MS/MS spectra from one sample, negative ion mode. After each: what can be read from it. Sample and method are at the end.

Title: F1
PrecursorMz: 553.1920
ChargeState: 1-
'195.1755': 1
'327.1871': 8
'328.3058': 17
'375.1289': 53 [C16H23O10-]
'376.0789': 100 [C18H16O9-•]
'507.5555': 5
END
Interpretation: Ion formula probably C26H33O13-. A better scan would help confirm this. It comes off at 39.7 min. CE 35.

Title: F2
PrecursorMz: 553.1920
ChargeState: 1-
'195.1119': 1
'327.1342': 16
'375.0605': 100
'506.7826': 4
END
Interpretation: Ion formula probably C26H33O13-. A better scan would help confirm this. It comes off at 39.8 min. CE 35.

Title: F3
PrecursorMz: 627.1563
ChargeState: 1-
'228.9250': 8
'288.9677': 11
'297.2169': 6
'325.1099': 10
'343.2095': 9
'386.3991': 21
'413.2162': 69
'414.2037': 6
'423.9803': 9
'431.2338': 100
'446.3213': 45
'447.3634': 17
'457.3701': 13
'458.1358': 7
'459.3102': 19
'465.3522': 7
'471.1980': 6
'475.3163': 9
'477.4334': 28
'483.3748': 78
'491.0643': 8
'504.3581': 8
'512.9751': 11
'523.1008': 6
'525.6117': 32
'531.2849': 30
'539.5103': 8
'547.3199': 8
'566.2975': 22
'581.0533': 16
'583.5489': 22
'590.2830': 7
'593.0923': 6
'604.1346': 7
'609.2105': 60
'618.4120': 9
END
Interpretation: Ion formula probably C27H31O17-. Much of the strong signal is not assigned to this ion. It comes off at 39.6 min. CE 35.

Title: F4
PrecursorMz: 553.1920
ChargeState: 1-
'195.1335': 2
'327.1475': 15
'375.1129': 100 [C12H23O13-]
'506.2518': 2
'506.8714': 2
END
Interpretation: Ion formula probably C26H33O13-. It comes off at 39.7 min. CE 35.

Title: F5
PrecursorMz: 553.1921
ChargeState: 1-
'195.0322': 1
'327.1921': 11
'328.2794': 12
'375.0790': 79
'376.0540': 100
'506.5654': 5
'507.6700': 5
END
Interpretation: Ion formula probably C26H33O13-. A better scan would help confirm this. Much of the strong signal is not assigned to this ion. It comes off at 39.6 min. CE 35.

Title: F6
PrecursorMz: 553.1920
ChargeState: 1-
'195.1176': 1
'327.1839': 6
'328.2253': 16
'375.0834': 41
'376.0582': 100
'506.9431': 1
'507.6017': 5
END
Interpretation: Ion formula probably C26H33O13-. A better scan would help confirm this. Much of the strong signal is not assigned to this ion. It comes off at 39.7 min. CE 35.

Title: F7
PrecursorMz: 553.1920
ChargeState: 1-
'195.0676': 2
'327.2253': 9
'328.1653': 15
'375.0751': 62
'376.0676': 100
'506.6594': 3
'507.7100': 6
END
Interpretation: Ion formula probably C26H33O13-. A better scan would help confirm this. It comes off at 39.8 min. CE 35.

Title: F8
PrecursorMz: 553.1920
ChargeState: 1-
'195.1316': 1
'327.1871': 9
'328.1553': 15
'375.0963': 66
'376.0785': 100 [C18H16O9-•]
'506.5214': 1
'507.3035': 3
'507.9178': 2
END
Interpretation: Ion formula probably C26H33O13-. A better scan would help confirm this. It comes off at 39.8 min. CE 35.

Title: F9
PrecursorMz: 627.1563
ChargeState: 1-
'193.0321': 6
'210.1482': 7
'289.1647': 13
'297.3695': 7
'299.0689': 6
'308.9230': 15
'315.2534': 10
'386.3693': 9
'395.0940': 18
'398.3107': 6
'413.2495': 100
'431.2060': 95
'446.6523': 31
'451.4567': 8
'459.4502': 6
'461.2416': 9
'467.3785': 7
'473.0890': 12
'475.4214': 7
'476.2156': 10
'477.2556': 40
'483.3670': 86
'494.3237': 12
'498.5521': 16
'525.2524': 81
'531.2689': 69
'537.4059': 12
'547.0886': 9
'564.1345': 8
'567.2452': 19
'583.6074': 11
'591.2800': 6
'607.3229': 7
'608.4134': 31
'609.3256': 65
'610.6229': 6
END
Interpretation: Ion formula probably C27H31O17-. Much of the strong signal is not assigned to this ion. It comes off at 39.7 min. CE 35.

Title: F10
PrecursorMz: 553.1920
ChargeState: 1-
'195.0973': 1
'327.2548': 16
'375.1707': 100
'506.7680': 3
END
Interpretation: Ion formula probably C26H33O13-. A better scan would help confirm this. Much of the strong signal is not assigned to this ion. It comes off at 39.6 min. CE 35.

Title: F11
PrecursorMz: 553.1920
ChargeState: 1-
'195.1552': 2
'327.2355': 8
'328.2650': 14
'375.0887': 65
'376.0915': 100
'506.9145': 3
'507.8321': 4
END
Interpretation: Ion formula probably C26H33O13-. A better scan would help confirm this. Much of the strong signal is not assigned to this ion. It comes off at 39.7 min. CE 35.

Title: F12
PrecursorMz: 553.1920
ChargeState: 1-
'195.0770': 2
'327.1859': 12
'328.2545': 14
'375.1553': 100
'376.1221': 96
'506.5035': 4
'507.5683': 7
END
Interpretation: Ion formula probably C26H33O13-. A better scan would help confirm this. Much of the strong signal is not assigned to this ion. It comes off at 39.7 min. CE 35.

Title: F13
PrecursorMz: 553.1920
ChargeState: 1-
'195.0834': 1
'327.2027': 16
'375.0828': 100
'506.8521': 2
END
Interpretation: Ion formula probably C26H33O13-. A better scan would help confirm this. Much of the strong signal is not assigned to this ion. It comes off at 39.7 min. CE 35.

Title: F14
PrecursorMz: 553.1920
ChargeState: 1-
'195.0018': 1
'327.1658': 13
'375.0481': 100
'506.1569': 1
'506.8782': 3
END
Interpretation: Ion formula probably C26H33O13-. A better scan would help confirm this. Much of the strong signal is not assigned to this ion. It comes off at 39.7 min. CE 35.

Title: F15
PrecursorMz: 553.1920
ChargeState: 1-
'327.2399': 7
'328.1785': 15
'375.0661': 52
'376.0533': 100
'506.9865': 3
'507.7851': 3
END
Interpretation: Ion formula probably C26H33O13-. A better scan would help confirm this. Much of the strong signal is not assigned to this ion. It comes off at 39.6 min. CE 35.

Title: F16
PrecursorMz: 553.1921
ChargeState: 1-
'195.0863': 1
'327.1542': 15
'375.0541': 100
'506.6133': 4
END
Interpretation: Ion formula probably C26H33O13-. A better scan would help confirm this. It comes off at 39.6 min. CE 35.

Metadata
Listed for the study as a whole: Petroselinum crispum, blank sample
MS platform: LTQ-FT (Thermo Fisher Scientific)
Sample metadata: treatment: cultivation shelf grown; organism: Petroselinum crispum; tissue: root; cultivar: Paramount
Dataset: LC-MS analysis of parsley
